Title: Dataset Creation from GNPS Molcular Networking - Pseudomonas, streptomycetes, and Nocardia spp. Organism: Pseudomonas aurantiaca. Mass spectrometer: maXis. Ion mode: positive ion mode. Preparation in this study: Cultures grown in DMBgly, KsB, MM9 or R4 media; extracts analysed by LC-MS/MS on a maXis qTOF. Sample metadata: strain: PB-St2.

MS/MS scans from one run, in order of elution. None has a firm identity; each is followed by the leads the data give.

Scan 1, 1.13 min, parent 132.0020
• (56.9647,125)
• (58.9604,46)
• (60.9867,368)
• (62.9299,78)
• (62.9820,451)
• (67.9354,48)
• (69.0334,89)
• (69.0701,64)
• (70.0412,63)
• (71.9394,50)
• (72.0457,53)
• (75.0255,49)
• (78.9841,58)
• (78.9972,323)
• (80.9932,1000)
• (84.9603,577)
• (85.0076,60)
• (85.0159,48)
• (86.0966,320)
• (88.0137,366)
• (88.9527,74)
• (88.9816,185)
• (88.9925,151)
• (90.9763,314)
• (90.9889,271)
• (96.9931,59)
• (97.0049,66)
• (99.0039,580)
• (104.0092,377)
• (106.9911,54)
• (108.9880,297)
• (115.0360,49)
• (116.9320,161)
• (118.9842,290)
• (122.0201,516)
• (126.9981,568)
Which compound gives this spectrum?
Reads as metal adduct ion. Confidence 0.74.

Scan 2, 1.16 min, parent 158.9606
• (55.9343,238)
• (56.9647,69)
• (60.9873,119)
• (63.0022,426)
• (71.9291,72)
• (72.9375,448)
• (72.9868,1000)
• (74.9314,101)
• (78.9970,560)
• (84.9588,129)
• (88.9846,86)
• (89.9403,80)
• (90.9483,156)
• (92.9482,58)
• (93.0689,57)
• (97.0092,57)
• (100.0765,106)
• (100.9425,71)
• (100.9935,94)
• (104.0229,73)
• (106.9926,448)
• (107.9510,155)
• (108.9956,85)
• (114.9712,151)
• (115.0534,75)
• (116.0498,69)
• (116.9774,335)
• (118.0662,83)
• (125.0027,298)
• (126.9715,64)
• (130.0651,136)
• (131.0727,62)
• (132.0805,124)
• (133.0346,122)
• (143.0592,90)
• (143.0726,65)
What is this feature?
Reads as inorganic or metal-containing ion. Confidence 0.80.

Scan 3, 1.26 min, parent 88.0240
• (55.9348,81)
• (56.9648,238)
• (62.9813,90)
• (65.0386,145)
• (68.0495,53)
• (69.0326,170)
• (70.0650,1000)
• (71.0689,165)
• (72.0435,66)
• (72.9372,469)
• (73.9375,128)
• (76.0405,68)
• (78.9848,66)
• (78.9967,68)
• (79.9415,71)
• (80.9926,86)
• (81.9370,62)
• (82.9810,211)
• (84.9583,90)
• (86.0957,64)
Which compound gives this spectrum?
No formula scored well. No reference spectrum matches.

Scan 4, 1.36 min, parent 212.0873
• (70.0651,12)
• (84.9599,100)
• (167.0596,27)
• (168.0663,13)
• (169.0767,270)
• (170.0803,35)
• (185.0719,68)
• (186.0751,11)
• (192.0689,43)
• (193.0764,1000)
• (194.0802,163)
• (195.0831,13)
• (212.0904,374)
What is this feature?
Reads as calcium adduct ion (CaC13H16+). Confidence 0.57.

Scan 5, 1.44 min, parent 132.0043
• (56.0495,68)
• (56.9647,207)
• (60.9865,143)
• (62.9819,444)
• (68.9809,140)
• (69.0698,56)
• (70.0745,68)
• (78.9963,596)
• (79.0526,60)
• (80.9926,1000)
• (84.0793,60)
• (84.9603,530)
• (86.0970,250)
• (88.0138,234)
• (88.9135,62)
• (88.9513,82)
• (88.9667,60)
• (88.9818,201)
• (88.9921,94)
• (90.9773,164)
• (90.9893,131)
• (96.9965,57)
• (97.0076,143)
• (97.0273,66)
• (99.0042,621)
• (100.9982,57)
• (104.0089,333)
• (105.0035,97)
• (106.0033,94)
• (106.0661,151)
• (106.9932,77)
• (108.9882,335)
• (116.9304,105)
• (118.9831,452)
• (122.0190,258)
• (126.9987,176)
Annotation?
Reads as metal adduct ion. Confidence 0.74.

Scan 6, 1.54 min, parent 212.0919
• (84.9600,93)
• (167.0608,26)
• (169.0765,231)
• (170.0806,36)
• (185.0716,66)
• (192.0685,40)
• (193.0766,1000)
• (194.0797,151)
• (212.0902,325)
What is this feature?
Reads as calcium adduct ion (CaC10H20S+). Confidence 0.52.

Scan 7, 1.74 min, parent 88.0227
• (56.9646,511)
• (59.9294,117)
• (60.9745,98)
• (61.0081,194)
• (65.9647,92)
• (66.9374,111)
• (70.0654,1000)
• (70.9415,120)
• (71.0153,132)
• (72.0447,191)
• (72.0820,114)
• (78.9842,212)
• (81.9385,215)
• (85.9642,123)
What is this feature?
No formula scored well. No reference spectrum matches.

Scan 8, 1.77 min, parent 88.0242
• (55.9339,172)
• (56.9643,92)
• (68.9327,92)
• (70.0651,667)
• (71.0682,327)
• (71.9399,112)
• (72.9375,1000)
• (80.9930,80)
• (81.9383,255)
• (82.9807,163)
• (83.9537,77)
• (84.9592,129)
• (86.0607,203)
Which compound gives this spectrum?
No formula scored well. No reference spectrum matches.

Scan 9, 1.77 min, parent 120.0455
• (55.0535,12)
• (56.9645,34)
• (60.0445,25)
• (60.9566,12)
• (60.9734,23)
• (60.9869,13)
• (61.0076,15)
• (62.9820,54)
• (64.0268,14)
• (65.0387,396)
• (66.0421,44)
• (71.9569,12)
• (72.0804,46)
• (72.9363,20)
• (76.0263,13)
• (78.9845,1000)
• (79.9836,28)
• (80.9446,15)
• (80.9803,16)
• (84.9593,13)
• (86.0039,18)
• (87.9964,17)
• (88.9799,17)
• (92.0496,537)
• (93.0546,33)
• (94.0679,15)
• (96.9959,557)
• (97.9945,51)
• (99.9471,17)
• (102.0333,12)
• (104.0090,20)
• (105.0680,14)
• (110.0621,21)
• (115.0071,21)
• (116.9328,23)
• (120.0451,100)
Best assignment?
Low-mass fragments fit 92.0496 C6H6N+, 65.0387 C5H5+. No formula scored well. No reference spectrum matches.

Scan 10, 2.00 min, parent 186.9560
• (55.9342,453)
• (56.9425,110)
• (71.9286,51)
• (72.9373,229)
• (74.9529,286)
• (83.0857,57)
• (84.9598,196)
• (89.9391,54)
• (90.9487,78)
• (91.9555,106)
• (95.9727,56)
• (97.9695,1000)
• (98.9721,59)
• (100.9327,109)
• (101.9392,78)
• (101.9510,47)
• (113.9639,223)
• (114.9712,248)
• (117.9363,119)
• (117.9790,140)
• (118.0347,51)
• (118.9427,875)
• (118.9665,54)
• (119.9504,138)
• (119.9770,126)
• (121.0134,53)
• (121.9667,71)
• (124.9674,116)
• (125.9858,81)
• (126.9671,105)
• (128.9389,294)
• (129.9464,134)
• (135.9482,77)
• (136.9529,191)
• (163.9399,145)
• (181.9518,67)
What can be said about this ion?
Reads as inorganic or metal-containing ion. Confidence 0.80.

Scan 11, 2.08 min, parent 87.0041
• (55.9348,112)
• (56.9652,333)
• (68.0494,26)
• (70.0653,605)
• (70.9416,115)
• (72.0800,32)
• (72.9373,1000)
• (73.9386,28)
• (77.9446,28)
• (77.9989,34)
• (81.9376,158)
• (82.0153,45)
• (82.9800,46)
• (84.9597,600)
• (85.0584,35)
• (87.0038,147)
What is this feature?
Reads as inorganic or metal-containing ion. Confidence 0.80.

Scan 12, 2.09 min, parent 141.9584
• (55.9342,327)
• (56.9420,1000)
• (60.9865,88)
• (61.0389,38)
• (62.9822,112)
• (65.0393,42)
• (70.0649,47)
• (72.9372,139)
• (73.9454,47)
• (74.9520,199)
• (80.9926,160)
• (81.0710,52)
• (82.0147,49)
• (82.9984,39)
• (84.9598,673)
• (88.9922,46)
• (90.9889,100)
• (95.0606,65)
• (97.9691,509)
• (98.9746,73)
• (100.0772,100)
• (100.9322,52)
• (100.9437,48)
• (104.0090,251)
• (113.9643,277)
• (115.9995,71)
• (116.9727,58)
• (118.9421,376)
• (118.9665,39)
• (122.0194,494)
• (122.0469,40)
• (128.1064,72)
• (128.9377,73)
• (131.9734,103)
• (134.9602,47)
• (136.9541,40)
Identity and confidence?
Reads as inorganic or metal-containing ion. Confidence 0.80.

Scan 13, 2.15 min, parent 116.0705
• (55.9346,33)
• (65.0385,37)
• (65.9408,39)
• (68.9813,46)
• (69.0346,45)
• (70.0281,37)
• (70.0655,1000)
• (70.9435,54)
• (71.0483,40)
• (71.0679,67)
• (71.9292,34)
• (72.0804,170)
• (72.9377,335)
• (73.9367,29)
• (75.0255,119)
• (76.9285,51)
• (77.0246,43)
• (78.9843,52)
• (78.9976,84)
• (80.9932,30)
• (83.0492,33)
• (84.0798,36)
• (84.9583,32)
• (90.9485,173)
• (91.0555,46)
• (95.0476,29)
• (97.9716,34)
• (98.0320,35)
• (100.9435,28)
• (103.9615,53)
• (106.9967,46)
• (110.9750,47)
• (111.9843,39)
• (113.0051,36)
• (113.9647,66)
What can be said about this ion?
C5H10NO2+; most likely C5H9NO2 as [M+H]+. No structure assigned. Likely class: Carboxylic acids and derivatives. Confidence 0.89.
Assigned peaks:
- 72.0804 C4H10N+ (loss of CO2)
- 70.0655 C4H8N+ (loss of CH2O2)
- 69.0346 C4H5O+ (loss of CH5NO)
Structure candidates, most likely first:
- Proline, O=C(O)C1CCCN1 as [M+H]+ (0.16)
- Allylglycine, C=CCC(N)C(=O)O as [M+H]+ (0.05)
- NC(CCCO)C(=O)O as [M+H-H2O]+ (0.04)
- none of these (0.75)

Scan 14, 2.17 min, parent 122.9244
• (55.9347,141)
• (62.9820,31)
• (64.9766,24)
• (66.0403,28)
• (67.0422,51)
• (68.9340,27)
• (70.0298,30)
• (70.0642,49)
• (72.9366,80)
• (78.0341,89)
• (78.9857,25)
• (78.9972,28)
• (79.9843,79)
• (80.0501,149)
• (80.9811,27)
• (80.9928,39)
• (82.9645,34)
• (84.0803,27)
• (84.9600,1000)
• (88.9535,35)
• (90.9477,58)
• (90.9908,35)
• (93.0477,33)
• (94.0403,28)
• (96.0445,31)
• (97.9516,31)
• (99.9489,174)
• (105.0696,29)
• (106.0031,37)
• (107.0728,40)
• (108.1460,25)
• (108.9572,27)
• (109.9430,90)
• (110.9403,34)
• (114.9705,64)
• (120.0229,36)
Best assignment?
No formula scored well. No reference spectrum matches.

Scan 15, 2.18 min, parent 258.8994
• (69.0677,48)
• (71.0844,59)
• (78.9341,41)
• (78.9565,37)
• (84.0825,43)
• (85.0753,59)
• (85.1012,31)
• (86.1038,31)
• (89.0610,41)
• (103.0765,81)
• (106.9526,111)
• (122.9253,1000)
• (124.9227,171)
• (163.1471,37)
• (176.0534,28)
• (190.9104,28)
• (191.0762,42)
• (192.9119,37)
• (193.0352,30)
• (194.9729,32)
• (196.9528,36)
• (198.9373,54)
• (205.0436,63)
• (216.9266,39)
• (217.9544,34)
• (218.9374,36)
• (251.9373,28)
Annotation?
No formula scored well. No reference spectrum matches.
